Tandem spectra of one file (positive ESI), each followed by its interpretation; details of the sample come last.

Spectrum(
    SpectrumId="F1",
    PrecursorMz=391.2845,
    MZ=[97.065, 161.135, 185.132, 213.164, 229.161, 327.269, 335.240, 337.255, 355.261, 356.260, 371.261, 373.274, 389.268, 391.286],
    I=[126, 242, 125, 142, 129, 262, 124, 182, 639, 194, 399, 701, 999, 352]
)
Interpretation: Ion formula C24H39O4+; adduct and structure open. Eluted at 294 s.

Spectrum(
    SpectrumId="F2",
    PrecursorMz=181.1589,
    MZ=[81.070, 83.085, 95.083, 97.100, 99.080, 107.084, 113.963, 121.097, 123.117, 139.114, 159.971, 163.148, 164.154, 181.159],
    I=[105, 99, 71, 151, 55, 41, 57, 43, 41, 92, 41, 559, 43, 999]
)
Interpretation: [M+H-H2O]+ of C12H22O2; probably 5-Dodecanolide, CCCCCCCC1CCCC(=O)O1 or a near isomer. A better scan would help confirm this. Confidence 0.70. Eluted at 294 s.
Peak formulas, by exact mass: 81.070 = C6H9+; 83.085 = C6H11+ loss of C6H10O; 99.080 = C6H11O+ loss of C6H10; 123.117 = C9H15+ loss of C3H6O; 163.148 = C12H19+ loss of H2O; 181.159 = C12H21O+ precursor

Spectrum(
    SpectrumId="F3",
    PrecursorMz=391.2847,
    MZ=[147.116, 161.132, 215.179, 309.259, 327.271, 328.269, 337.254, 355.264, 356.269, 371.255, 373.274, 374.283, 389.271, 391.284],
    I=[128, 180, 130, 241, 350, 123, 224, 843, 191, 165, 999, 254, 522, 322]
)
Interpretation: Tentatively 12-Ketolithocholic acid, CC(CCC(=O)O)C1CCC2C3CCC4CC(O)CCC4(C)C3CC(=O)C12C (C24H38O4, [M+H]+). Likely class: Steroids and steroid derivatives. Confidence 0.57. Eluted at 293 s.
Peak formulas, by exact mass: 147.116 = C11H15+; 161.132 = C12H17+; 215.179 = C16H23+; 309.259 = C23H33+ loss of CH6O4; 355.264 = C24H35O2+ loss of 2 H2O; 373.274 = C24H37O3+ loss of H2O; 374.283 = C24H38O3+•; 391.284 = C24H39O4+ precursor
Chance of each structure for C24H38O4 [M+H]+: 12-Ketolithocholic acid, CC(CCC(=O)O)C1CCC2C3CCC4CC(O)CCC4(C)C3CC(=O)C12C (0.57); CC(CCC(=O)O)C1CCC2C3CCC4CCCCC4(C)C3C(=O)C(O)C12C (0.07); 3beta-Hydroxy-11-oxo-5beta-cholan-24-oic Acid, CC(CCC(=O)O)C1CCC2C3CCC4CC(O)CCC4(C)C3C(=O)CC12C (0.04); 3a,7k-chenodeoxy-cholic-acid, CC(CCC(=O)O)C1CCC2C3C(=O)CC4CC(O)CCC4(C)C3CCC12C (0.04); 7beta-Hydroxy-12-oxo-5beta-cholan-24-oic Acid, CC(CCC(=O)O)C1CCC2C3C(O)CC4CCCCC4(C)C3CC(=O)C12C (0.04); none of these (0.24)

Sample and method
Organism: Homo sapiens
Instrument: maXis
Study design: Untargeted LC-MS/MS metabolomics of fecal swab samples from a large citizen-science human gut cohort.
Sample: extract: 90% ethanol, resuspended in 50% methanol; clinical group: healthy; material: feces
Dataset: AmericanGut3K dataset
